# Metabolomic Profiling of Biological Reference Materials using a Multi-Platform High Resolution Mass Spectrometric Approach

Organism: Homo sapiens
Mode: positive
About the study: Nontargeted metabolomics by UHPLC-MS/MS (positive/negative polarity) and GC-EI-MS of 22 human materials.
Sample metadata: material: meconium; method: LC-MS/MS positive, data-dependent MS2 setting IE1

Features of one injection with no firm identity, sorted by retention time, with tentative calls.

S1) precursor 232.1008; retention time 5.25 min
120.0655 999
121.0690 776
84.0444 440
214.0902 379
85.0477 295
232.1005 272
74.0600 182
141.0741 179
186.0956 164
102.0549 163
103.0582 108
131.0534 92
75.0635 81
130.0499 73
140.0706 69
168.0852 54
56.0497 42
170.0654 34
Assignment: Composition C9H15N2O5+; not identified further. The selected precursor is its M+1 isotope peak.

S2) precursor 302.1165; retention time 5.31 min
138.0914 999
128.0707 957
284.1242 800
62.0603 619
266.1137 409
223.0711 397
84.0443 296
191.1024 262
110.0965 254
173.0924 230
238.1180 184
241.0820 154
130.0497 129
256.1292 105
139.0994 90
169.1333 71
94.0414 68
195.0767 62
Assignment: Fragments with one fitting formula: 173.0924 C7H13N2O3+, 169.1333 C9H17N2O+, 138.0914 C8H12NO+, 130.0497 C5H8NO3+, 128.0707 C6H10NO2+, 110.0965 C7H12N+, 84.0443 C4H6NO+, 62.0603 C2H8NO+. Possible markers: 84.0443 (glutamate or glutamine fragment). Formula: undetermined. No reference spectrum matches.

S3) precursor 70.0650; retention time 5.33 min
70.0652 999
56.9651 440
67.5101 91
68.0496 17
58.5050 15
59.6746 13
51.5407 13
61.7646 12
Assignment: Composition C4H8N+; not identified further. Another ion of the same compound would help confirm this.

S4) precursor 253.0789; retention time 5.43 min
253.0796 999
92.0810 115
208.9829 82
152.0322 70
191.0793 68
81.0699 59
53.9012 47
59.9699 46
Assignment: Composition C9H14N2NaO5+; not identified further. Another ion of the same compound would help confirm this.

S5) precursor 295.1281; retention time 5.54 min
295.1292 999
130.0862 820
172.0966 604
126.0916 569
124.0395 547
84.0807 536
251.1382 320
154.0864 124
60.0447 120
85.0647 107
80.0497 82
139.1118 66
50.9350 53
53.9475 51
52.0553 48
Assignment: Ion C14H19N2O5+, likely [M+H]+ of C14H18N2O5; structure open. Class: Carboxylic acids and derivatives. (p = 0.81).
Possible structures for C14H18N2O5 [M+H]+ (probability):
CC(=O)NC(CCCC[n+]1cccc(C(=O)[O-])c1)C(=O)O (in silico), p=0.16
something else, p=0.84
Annotated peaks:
m/z 295.1292 C14H19N2O5+ precursor
m/z 251.1382 C13H19N2O3+ loss of CO2
m/z 172.0966 C8H14NO3+ loss of C6H5NO2
m/z 154.0864 C8H12NO2+ loss of C6H7NO3
m/z 139.1118 C9H15O+ loss of C5H4N2O4
m/z 130.0862 C6H12NO2+ loss of C8H7NO3
m/z 126.0916 C7H12NO+ loss of C7H7NO4
m/z 124.0395 C6H6NO2+ loss of C8H13NO3
m/z 85.0647 C5H9O+
m/z 84.0807 C5H10N+
m/z 80.0497 C5H6N+
m/z 60.0447 C2H6NO+

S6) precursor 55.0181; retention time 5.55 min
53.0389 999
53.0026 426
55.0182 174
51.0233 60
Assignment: Composition C3H3O+; not identified further. May be an in-source fragment.

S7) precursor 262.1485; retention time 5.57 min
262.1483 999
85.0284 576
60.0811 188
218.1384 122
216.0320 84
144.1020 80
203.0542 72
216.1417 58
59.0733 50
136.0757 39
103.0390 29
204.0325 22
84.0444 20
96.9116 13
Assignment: Fragments with one fitting formula: 144.1020 C7H14NO2+, 103.0390 C4H7O3+, 85.0284 C4H5O2+, 60.0811 C3H10N+. Possible markers: 85.0284 (the acylcarnitine marker). Formula: undetermined. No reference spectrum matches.

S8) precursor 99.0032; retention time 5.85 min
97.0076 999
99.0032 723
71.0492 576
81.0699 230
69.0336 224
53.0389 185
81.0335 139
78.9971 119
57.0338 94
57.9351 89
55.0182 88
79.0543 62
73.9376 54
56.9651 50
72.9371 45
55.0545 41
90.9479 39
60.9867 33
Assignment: Mass differences fit HF to 78.9971. Formula: undetermined. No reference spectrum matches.

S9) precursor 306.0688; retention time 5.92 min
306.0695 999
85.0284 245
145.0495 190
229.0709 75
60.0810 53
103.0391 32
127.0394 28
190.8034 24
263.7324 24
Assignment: Tentative composition C11H13N3NaO6+. Another ion of the same compound would help confirm this. (p = 0.85).
Annotated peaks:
m/z 306.0695 C11H13N3NaO6+ precursor
m/z 229.0709 C10H13O6+ loss of CN3Na
m/z 145.0495 C6H9O4+ loss of C5H4N3NaO2
m/z 127.0394 C6H7O3+ loss of C5H6N3NaO3
m/z 103.0391 C4H7O3+
m/z 85.0284 C4H5O2+
m/z 60.0810 C3H10N+

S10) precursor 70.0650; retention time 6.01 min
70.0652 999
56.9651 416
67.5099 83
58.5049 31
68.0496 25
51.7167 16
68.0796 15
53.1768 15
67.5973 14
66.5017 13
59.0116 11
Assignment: Tentative composition C4H8N+.

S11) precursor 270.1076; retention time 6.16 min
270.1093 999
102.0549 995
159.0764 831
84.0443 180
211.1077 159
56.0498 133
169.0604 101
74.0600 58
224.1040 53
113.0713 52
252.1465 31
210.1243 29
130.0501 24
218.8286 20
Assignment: Tentative composition C11H16N3O5+. Another ion of the same compound would help confirm this. (p = 0.65).
Annotated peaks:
m/z 270.1093 C11H16N3O5+ precursor
m/z 211.1077 C10H15N2O3+ loss of CHNO2
m/z 169.0604 C7H9N2O3+ loss of C4H7NO2
m/z 159.0764 C6H11N2O3+ loss of C5H5NO2
m/z 113.0713 C5H9N2O+ loss of C6H7NO4
m/z 102.0549 C4H8NO2+ loss of C7H8N2O3
m/z 84.0443 C4H6NO+ loss of C7H10N2O4
m/z 74.0600 C3H8NO+ loss of C8H8N2O4
m/z 56.0498 C3H6N+

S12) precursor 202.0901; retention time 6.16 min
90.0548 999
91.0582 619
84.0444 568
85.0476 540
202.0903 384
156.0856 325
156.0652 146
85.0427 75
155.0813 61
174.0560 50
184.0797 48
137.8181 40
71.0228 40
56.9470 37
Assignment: Composition C8H13N2O4+; not identified further. Class: Carboxylic acids and derivatives. The selected precursor is its M+1 isotope peak. (p = 0.98)

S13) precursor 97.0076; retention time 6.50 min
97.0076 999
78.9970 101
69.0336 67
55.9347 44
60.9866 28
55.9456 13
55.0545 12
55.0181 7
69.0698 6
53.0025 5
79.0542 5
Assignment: Mass differences fit H2O to 78.9970, 2 H2O to 60.9866. Formula: undetermined. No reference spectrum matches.

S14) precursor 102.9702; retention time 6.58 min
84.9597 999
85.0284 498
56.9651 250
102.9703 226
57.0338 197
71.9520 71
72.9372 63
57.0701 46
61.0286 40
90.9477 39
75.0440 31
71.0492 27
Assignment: Likely inorganic or metal-containing ion. (p = 0.80)

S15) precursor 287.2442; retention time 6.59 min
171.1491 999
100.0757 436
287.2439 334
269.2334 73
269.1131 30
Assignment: Likely N1,N12-Diacetylspermine, CC(=O)NCCCNCCCCNCCCNC(C)=O (C14H30N4O2, [M+H]+). Class: Carboximidic acids and derivatives. (p = 0.72).
Possible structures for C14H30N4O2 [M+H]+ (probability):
N1,N12-Diacetylspermine, CC(=O)NCCCNCCCCNCCCNC(C)=O, p=0.72
something else, p=0.28
Annotated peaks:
m/z 287.2439 C14H31N4O2+ precursor
m/z 269.2334 C14H29N4O+ loss of H2O
m/z 171.1491 C9H19N2O+ (piece *CCCCNCCCNC(C)=O)
m/z 100.0757 C5H10NO+ (piece *CCCNC(C)=O)

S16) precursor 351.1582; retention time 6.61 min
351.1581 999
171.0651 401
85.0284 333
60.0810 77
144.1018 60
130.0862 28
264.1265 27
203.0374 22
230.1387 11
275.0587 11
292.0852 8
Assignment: Tentative composition C14H27N2O6S+. (p = 0.63).
Possible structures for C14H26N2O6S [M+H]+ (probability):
CC(CC(=O)OC(CC(=O)[O-])C[N+](C)(C)C)SCC(N)C(=O)O (in silico), p=0.12
something else, p=0.88
Annotated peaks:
m/z 351.1581 C14H27N2O6S+ precursor
m/z 264.1265 C11H22NO4S+ loss of C3H5NO2
m/z 203.0374 C8H11O4S+ loss of C6H16N2O2
m/z 171.0651 C8H11O4+ loss of C6H16N2O2S
m/z 144.1018 C7H14NO2+
m/z 130.0862 C6H12NO2+
m/z 85.0284 C4H5O2+
m/z 60.0810 C3H10N+

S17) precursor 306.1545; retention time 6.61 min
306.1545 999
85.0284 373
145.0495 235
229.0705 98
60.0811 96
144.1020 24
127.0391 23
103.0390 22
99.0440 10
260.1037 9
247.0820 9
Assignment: Probably CAR 6:1;O3, C13H23NO7, as [M+H]+. (p = 0.85).
Annotated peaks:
m/z 306.1545 C13H24NO7+ precursor
m/z 229.0705 C10H13O6+ loss of C3H11NO
m/z 145.0495 C6H9O4+ loss of C7H15NO3
m/z 144.1020 C7H14NO2+ loss of C6H10O5
m/z 127.0391 C6H7O3+ loss of C7H17NO4
m/z 103.0390 C4H7O3+
m/z 85.0284 C4H5O2+
m/z 60.0811 C3H10N+

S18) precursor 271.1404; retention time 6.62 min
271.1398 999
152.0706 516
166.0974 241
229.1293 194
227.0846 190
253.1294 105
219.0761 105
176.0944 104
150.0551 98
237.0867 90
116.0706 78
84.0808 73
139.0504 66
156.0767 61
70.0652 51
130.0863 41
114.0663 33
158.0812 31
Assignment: [M+H]+ of C11H18N4O4; best candidate, uncertain: CC(=O)NC(CCCNc1nc(O)c(C)[nH]1)C(=O)O. (p = 0.52).
Possible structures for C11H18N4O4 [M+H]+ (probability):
CC(=O)NC(CCCNc1nc(O)c(C)[nH]1)C(=O)O, p=0.52
something else, p=0.48
Annotated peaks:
m/z 271.1398 C11H19N4O4+ precursor
m/z 253.1294 C11H17N4O3+ loss of H2O
m/z 229.1293 C9H17N4O3+ loss of C2H2O
m/z 176.0944 C10H12N2O+•
m/z 166.0974 C8H12N3O+ loss of C3H7NO3
m/z 158.0812 C7H12NO3+ loss of C4H7N3O
m/z 156.0767 C6H10N3O2+ loss of C5H9NO2
m/z 152.0706 C8H10NO2+ loss of C3H9N3O2
m/z 150.0551 C8H8NO2+ loss of C3H11N3O2
m/z 139.0504 C6H7N2O2+ loss of C5H12N2O2
m/z 130.0863 C6H12NO2+ loss of C5H7N3O2
m/z 116.0706 C5H10NO2+ loss of C6H9N3O2
m/z 114.0663 C4H8N3O+ loss of C7H11NO3
m/z 84.0808 C5H10N+ loss of C6H9N3O4
m/z 70.0652 C4H8N+

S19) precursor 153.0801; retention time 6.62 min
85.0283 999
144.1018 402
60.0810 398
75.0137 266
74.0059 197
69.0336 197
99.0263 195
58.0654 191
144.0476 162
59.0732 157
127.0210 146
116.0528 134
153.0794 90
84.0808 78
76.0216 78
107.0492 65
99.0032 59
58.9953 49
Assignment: Fragments with one fitting formula: 107.0492 C7H7O+, 85.0283 C4H5O2+, 84.0808 C5H10N+, 60.0810 C3H10N+, 58.0654 C3H8N+. Possible markers: 85.0283 (the acylcarnitine marker). Formula: undetermined. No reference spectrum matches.

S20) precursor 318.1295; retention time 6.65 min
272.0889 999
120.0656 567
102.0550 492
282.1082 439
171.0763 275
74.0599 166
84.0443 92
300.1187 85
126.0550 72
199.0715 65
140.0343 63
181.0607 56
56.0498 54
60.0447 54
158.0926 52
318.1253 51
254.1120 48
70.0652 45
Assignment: Composition C12H20N3O7+; not identified further. (p = 0.98).
Possible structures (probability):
Glu-Ser-Thr, CC(O)C(NC(=O)C(CO)NC(=O)C(N)CCC(=O)O)C(=O)O as [M+H-H2O]+, p=0.24
CC(O)C(NC(=O)C(CO)NC(=O)C1CCC(=O)N1)C(=O)O as [M+H]+ (in silico), p=0.05
something else, p=0.71
Annotated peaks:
m/z 300.1187 C12H18N3O6+ loss of H2O
m/z 282.1082 C12H16N3O5+ loss of 2 H2O
m/z 199.0715 C8H11N2O4+ loss of C4H9NO3
m/z 181.0607 C8H9N2O3+ loss of C4H11NO4
m/z 171.0763 C7H11N2O3+ loss of C5H9NO4
m/z 158.0926 C6H12N3O2+ loss of C6H8O5
m/z 140.0343 C6H6NO3+ loss of C6H14N2O4
m/z 126.0550 C6H8NO2+ loss of C6H12N2O5
m/z 120.0656 C4H10NO3+ loss of C8H10N2O4
m/z 102.0550 C4H8NO2+
m/z 84.0443 C4H6NO+
m/z 74.0599 C3H8NO+
m/z 70.0652 C4H8N+
m/z 60.0447 C2H6NO+
m/z 56.0498 C3H6N+

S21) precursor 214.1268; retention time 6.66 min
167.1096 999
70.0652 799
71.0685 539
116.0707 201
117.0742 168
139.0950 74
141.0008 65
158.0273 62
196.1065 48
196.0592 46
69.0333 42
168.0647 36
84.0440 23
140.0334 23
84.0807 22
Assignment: Composition C10H17N2O3+; not identified further. The selected precursor is its M+1 isotope peak.

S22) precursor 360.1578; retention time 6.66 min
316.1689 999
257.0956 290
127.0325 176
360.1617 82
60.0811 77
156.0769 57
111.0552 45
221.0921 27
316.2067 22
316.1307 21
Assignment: Mass differences fit CO2 to 316.1689. Fragments with one fitting formula: 156.0769 C6H10N3O2+, 60.0811 C3H10N+. Formula: undetermined. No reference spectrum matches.

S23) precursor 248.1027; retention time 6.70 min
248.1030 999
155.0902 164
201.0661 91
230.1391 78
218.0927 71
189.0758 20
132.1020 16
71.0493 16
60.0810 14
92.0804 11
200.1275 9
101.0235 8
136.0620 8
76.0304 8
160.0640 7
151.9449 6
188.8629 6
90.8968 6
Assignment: Tentative composition C12H14N3O3+. Another ion of the same compound would help confirm this.

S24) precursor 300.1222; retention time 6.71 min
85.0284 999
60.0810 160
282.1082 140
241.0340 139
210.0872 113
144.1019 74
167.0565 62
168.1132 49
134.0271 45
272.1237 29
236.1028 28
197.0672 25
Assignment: Candidate ion formulas, none certain: C17H18NO4+ 0.87. Top candidate: [M+H]+ of C17H17NO4. Under C17H18NO4+: peaks explained: 85.0284 C4H5O2+, 60.0810 C3H10N+. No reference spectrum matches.

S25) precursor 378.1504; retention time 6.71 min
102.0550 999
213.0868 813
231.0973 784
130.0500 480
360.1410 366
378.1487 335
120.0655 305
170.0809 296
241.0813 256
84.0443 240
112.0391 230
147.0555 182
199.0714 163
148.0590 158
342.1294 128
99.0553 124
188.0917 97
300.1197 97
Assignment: [M+H]+ of C14H23N3O9; a weak lead is Glu-Glu-Thr, CC(O)C(NC(=O)C(CCC(=O)O)NC(=O)C(N)CCC(=O)O)C(=O)O or something close to it. (p = 0.51).
Annotated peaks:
m/z 378.1487 C14H24N3O9+ precursor
m/z 360.1410 C14H22N3O8+ loss of H2O
m/z 342.1294 C14H20N3O7+ loss of 2 H2O
m/z 300.1197 C12H18N3O6+ loss of C2H6O3
m/z 241.0813 C10H13N2O5+ loss of C4H11NO4
m/z 231.0973 C9H15N2O5+ loss of C5H9NO4
m/z 213.0868 C9H13N2O4+ loss of C5H11NO5
m/z 199.0714 C8H11N2O4+ loss of C6H13NO5
m/z 188.0917 C8H14NO4+ loss of C6H10N2O5
m/z 170.0809 C8H12NO3+
m/z 147.0555 C8H7N2O+
m/z 130.0500 C5H8NO3+
m/z 120.0655 C4H10NO3+
m/z 112.0391 C5H6NO2+
m/z 102.0550 C4H8NO2+
m/z 99.0553 C4H7N2O+
m/z 84.0443 C4H6NO+
